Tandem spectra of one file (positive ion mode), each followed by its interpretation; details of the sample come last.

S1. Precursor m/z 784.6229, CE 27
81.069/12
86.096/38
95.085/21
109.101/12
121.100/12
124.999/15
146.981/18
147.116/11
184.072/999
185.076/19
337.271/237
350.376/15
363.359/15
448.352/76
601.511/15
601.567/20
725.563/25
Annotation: Ion C45H87NO7P+, likely [M+H]+ of C45H86NO7P; structure open. Class: Glycerophospholipids. The spectrum may be mixed. Elutes at 13.1 min.
Peak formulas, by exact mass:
  448.352 = C24H51NO4P+
  337.271 = C21H37O3+
  184.072 = C5H15NO4P+

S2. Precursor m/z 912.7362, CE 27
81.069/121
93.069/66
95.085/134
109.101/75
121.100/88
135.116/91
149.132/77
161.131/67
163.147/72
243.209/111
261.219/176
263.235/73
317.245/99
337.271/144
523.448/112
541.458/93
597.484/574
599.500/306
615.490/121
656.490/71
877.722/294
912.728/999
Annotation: Best ion formula, uncertain: C55H100NaO8+. The spectrum may be mixed. Elutes at 13.1 min.

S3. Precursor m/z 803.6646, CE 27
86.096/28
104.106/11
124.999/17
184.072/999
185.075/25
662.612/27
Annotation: Best ion formula, uncertain: C45H92N2O7P+. Elutes at 13.1 min.
Peak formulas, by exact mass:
  184.072 = C5H15NO4P+

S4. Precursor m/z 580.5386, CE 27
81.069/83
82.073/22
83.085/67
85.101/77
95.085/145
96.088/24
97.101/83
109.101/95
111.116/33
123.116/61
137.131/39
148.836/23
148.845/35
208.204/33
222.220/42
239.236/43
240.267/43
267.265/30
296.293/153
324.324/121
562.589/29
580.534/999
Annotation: Ion formula C37H71O4+; adduct and structure open. What was isolated is the M+1 isotope of that ion. Elutes at 13.1 min.

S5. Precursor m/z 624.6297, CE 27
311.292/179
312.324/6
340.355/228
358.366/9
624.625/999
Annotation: Ion C40H82NO3+, likely [M+H]+ of C40H81NO3; structure open. Elutes at 13.1 min.
Peak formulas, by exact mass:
  624.625 = C40H82NO3+ precursor
  358.366 = C22H48NO2+
  340.355 = C22H46NO+
  311.292 = C20H39O2+
Chance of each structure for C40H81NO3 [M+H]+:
  2-[2-hydroxyethyl(octadecyl)amino]ethyl octadecanoate, CCCCCCCCCCCCCCCCCCN(CCO)CCOC(=O)CCCCCCCCCCCCCCCCC (30%)
  something else (70%)

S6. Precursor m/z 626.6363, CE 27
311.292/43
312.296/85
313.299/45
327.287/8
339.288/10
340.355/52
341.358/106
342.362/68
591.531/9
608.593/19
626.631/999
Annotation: Best ion formula, uncertain: C40H82NO3+. What was isolated is the M+2 isotope of that ion. Elutes at 13.1 min.

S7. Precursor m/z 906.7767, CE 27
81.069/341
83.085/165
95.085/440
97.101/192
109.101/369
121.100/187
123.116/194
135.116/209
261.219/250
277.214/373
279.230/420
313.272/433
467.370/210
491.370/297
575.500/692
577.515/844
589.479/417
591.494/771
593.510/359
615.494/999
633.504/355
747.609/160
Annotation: Ion formula C55H104NO8+; adduct and structure open. Elutes at 13.1 min.
Peak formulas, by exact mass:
  747.609 = C46H83O7+
  633.504 = C39H69O6+
  593.510 = C37H69O5+
  591.494 = C37H67O5+
  589.479 = C37H65O5+
  577.515 = C37H69O4+
  575.500 = C37H67O4+
  491.370 = C30H51O5+
  467.370 = C28H51O5+
  313.272 = C19H37O3+
  279.230 = C18H31O2+
  277.214 = C18H29O2+
  261.219 = C18H29O+
  135.116 = C10H15+
  123.116 = C9H15+
  121.100 = C9H13+
  109.101 = C8H13+
  97.101 = C7H13+
  95.085 = C7H11+
  83.085 = C6H11+
  81.069 = C6H9+

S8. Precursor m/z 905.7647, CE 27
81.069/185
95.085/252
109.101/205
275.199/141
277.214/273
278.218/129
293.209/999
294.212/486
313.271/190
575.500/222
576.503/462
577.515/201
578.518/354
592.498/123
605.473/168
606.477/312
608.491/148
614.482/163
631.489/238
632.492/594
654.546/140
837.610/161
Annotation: Best ion formula, uncertain: C55H102NO8+. Elutes at 13.2 min.

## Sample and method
Sample origin: Helicoverpa armigera
MS platform: Thermo Fusion Tribrid Orbitrap
Method: positive mode
Treatment: artificial diet (control)
Time: early response (0.5-6 h)
Medium: artificial diet
Material: whole larvae
Sample: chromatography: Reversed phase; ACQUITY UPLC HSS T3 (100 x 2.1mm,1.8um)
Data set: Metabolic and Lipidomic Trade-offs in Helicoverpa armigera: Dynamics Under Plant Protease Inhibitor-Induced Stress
